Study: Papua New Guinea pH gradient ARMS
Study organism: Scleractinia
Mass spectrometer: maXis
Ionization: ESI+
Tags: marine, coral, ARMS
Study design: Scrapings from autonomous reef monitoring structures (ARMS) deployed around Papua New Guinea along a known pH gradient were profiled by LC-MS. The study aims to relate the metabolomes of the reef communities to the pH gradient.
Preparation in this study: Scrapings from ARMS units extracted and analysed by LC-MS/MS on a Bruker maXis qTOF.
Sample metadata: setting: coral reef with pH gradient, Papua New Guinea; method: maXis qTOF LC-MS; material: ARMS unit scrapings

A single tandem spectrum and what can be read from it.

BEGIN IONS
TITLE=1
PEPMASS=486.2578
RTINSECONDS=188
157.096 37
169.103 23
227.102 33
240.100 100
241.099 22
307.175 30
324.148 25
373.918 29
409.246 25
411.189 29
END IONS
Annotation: Best ion formula, uncertain: C21H36N5O8+. This spectrum alone may not be enough to confirm it.
Assigned peaks: 157.096 = C7H13N2O2+ | 169.103 = C13H13+ | 227.102 = C10H15N2O4+ | 324.148 = C10H22N5O7+ | 409.246 = C20H33N4O5+
